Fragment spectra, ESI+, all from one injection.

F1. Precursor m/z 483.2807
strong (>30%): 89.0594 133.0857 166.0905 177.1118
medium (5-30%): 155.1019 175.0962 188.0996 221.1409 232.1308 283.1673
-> Low-mass fragments fit 133.0857 C6H13O3+, 89.0594 C4H9O2+. Possible markers: 133.0857 (polyethylene glycol unit), 89.0594 (polyethylene glycol unit). It comes off at 3.4 min.

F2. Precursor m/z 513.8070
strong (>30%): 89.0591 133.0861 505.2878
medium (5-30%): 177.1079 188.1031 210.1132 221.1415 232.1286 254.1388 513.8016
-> Low-mass fragments fit 133.0861 C6H13O3+, 89.0591 C4H9O2+. Possible markers: 133.0861 (polyethylene glycol unit), 89.0591 (polyethylene glycol unit). It comes off at 3.4 min.

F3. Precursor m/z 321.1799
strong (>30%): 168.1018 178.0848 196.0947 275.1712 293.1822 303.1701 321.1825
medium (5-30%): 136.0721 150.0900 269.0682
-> No confident match or formula. It comes off at 3.4 min.

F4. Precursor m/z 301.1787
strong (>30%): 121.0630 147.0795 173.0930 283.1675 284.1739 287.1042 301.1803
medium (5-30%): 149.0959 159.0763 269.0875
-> Losses from the precursor: H2O to 283.1675. Low-mass fragments fit 149.0959 C10H13O+. It comes off at 3.5 min.

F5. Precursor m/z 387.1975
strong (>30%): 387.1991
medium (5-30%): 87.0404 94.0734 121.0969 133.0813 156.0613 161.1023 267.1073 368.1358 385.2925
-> The ion is C17H32NaO8+. This ion alone may not settle the call. It comes off at 3.6 min.

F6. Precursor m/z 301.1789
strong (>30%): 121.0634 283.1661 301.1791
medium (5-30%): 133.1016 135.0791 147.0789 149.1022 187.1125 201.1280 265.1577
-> The ion is C19H25O3+. A better scan would help confirm this. It comes off at 3.6 min.

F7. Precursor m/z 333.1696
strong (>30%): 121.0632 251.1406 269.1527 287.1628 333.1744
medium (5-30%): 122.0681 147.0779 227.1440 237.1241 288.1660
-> Best ion formula, uncertain: C19H25O5+. This ion alone may not settle the call. It comes off at 3.6 min.
Peak assignments: 251.1406 = C18H19O+ (loss of CH6O4) | 269.1527 = C18H21O2+ (loss of CH2O2 + H2O) | 287.1628 = C18H23O3+ (loss of CH2O2)

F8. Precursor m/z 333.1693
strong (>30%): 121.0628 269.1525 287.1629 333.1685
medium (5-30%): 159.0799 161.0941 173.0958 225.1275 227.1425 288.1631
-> Best ion formula, uncertain: C19H25O5+. This ion alone may not settle the call. It comes off at 3.6 min.
Peak assignments: 159.0799 = C11H11O+ (loss of C8H14O4) | 173.0958 = C12H13O+ (loss of C7H12O4) | 225.1275 = C16H17O+ (loss of C3H8O4) | 227.1425 = C16H19O+ (loss of C3H6O4) | 269.1525 = C18H21O2+ (loss of CH2O2 + H2O) | 287.1629 = C18H23O3+ (loss of CH2O2) | 333.1685 = C19H25O5+ (precursor)

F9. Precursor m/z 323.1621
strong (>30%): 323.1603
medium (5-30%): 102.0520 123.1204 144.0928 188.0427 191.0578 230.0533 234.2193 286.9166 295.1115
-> The ion is C19H24NaO3+. This ion alone may not settle the call. It comes off at 3.6 min.

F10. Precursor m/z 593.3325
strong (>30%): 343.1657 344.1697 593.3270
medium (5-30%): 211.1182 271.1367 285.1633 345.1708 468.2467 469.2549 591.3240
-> Best ion formula, uncertain: C33H45N4O6+. Likely class: Tetrapyrroles and derivatives. It comes off at 3.7 min.
Candidates for C33H44N4O6 [M+H]+, with the chance of each: Urobilinogen, CCC1=C(C)C(Cc2[nH]c(Cc3[nH]c(CC4NC(=O)C(C)=C4CC)c(C)c3CCC(=O)O)c(CCC(=O)O)c2C)NC1=O, p=0.47 | CCC1=C(C)C(Cc2[nH]c(Cc3[nH]c(C=C4NC(=O)C(C)C4CC)c(C)c3CCC(=O)O)c(CCC(=O)O)c2C)NC1=O, p=0.06 | CCC=C(C)C(Cc1[nH]c(C=C2N=C(CC3NC(=O)C(C)=C3CC)C(C)=C2CCC(=O)O)c(CCC(=O)O)c1C)NC=O, p=0.03 | something else, p=0.44
Peak assignments: 211.1182 = C9H15N4O2+ | 285.1633 = C22H21+ | 344.1697 = C19H24N2O4+• | 468.2467 = C26H34N3O5+ (loss of C7H11NO) | 469.2549 = C28H37O6+ (loss of C5H8N4)

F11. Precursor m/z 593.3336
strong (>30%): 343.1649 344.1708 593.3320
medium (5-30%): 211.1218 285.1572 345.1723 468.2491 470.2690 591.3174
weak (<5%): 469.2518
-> C33H45N4O6+; most likely C33H44N4O6 as [M+H]+. No structure assigned. It comes off at 3.7 min.
Candidates for C33H44N4O6 [M+H]+, with the chance of each: CCC1=C(C)C(=O)NC1CC1=NC(=Cc2[nH]c(CC3NC(=O)C(CC)C3C)c(C)c2CCC(=O)O)C(CCC(=O)O)=C1C (in silico), p=0.12 | CCC=C(C)C(Cc1[nH]c(C=C2N=C(CC3NC(=O)C(C)=C3CC)C(C)=C2CCC(=O)O)c(CCC(=O)O)c1C)NC=O, p=0.04 | something else, p=0.84
Peak assignments: 211.1218 = C14H15N2+ | 285.1572 = C17H21N2O2+ | 343.1649 = C19H23N2O4+ | 344.1708 = C19H24N2O4+• | 470.2690 = C31H36NO3+ (loss of C2H9N3O3) | 593.3320 = C33H45N4O6+ (precursor)

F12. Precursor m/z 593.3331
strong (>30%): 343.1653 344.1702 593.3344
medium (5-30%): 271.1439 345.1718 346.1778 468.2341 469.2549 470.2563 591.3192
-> C33H45N4O6+; most likely C33H44N4O6 as [M+H]+. No structure assigned. Likely class: Tetrapyrroles and derivatives. A better scan would help confirm this. It comes off at 3.7 min.
Candidates for C33H44N4O6 [M+H]+, with the chance of each: CCC1=C(C)C(=O)NC1CC1=NC(=Cc2[nH]c(CC3NC(=O)C(CC)C3C)c(C)c2CCC(=O)O)C(CCC(=O)O)=C1C (in silico), p=0.10 | CCC=C(C)C(Cc1[nH]c(C=C2N=C(CC3NC(=O)C(C)=C3CC)C(C)=C2CCC(=O)O)c(CCC(=O)O)c1C)NC=O, p=0.03 | something else, p=0.87
Peak assignments: 271.1439 = C16H19N2O2+ | 343.1653 = C19H23N2O4+ | 344.1702 = C19H24N2O4+• | 346.1778 = C23H24NO2+ | 468.2341 = C27H34NO6+ (loss of C6H11N3) | 469.2549 = C28H37O6+ (loss of C5H8N4) | 593.3344 = C33H45N4O6+ (precursor)

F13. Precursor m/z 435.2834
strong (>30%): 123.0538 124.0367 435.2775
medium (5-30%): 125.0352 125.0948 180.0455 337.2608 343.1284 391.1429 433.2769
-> Unknown. It comes off at 3.7 min.

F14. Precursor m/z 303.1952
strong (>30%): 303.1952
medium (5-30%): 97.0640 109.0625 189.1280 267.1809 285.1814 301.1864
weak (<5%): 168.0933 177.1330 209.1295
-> The ion is C19H27O3+. It comes off at 3.7 min.

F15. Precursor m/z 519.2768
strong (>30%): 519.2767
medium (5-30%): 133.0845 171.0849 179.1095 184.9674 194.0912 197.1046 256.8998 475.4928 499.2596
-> Best ion formula, uncertain: C25H43O11+. A better scan would help confirm this. It comes off at 3.8 min.

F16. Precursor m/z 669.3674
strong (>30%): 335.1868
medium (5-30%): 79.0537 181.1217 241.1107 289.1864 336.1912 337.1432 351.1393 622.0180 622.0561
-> Best ion formula, uncertain: C29H58NaO15+. This ion alone may not settle the call. It comes off at 3.8 min.

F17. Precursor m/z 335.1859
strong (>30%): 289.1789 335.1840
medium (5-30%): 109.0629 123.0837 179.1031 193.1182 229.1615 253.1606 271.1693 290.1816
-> The ion is C19H27O5+. A better scan would help confirm this. It comes off at 3.8 min.
Peak assignments: 271.1693 = C18H23O2+ (loss of CH2O2 + H2O) | 289.1789 = C18H25O3+ (loss of CH2O2) | 335.1840 = C19H27O5+ (precursor)

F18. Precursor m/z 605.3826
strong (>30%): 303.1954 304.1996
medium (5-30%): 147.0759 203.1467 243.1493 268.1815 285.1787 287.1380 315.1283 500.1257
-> The ion is C38H53O6+. A better scan would help confirm this. It comes off at 3.8 min.
Peak assignments: 303.1954 = C19H27O3+

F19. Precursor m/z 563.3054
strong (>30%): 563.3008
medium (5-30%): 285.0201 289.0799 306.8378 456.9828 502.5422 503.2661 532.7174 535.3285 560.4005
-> Best ion formula, uncertain: C25H48NaO12+. This ion alone may not settle the call. It comes off at 3.8 min.

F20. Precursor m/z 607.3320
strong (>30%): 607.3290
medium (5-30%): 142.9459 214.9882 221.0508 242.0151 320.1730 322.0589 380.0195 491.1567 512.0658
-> Best ion formula, uncertain: C29H51O13+. A better scan would help confirm this. It comes off at 3.9 min.

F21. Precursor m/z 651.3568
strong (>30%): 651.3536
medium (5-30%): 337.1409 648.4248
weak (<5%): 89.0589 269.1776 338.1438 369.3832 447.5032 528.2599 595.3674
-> Low-mass fragments fit 89.0589 C4H9O2+. Possible markers: 89.0589 (polyethylene glycol unit). It comes off at 3.9 min.

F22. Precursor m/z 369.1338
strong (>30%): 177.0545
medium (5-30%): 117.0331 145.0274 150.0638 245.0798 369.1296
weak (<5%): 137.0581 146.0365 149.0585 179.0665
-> Tentatively curcumin, COc1cc(C=CC(=O)CC(=O)C=Cc2ccc(O)c(OC)c2)ccc1O or a related isomer (C21H20O6, [M+H]+). A better scan would help confirm this. It comes off at 4.1 min.
Peak assignments: 117.0331 = C8H5O+ | 145.0274 = C9H5O2+ | 149.0585 = C9H9O2+ | 177.0545 = C10H9O3+ (loss of C11H12O3) | 245.0798 = C14H13O4+ (loss of C7H8O2) | 369.1296 = C21H21O6+ (precursor)

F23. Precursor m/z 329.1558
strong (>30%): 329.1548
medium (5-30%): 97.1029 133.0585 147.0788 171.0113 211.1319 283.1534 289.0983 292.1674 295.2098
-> Unassigned. It comes off at 4.1 min.

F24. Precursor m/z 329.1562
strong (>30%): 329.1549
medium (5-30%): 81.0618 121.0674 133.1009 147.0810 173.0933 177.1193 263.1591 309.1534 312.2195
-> Low-mass fragments fit 133.1009 C10H13+. It comes off at 4.2 min.

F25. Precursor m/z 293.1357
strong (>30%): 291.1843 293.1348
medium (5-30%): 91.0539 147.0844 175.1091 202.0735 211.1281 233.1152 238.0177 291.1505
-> Best ion formula, uncertain: C14H22NaO5+. A better scan would help confirm this. Much of the strong signal is not assigned to this ion. It comes off at 4.2 min.

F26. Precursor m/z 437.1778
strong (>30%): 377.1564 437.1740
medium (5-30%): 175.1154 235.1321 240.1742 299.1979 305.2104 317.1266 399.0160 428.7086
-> Best ion formula, uncertain: C20H30NaO9+. It comes off at 4.2 min.

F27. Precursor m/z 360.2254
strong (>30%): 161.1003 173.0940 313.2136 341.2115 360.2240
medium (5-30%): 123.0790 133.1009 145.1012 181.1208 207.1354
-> Low-mass fragments fit 145.1012 C11H13+, 133.1009 C10H13+. It comes off at 4.2 min.

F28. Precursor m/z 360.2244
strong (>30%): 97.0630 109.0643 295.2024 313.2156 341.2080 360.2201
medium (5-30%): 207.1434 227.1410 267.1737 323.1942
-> Unknown. It comes off at 4.2 min.

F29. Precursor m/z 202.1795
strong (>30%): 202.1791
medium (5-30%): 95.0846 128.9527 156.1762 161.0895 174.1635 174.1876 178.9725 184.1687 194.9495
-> The ion is C11H24NO2+. It comes off at 4.3 min.

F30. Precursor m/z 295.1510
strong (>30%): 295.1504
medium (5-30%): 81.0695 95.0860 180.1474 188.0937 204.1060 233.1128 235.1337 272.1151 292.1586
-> Best ion formula, uncertain: C14H24NaO5+. A better scan would help confirm this. It comes off at 4.3 min.

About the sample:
Organism: Homo sapiens
Mass spectrometer: maXis impact HD
Study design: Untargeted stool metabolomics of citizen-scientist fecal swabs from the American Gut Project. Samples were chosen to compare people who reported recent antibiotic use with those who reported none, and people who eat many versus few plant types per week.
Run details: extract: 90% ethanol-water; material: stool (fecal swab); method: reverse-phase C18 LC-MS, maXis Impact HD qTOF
Study: American Gut Phase 1 - Metabolomics
Accession: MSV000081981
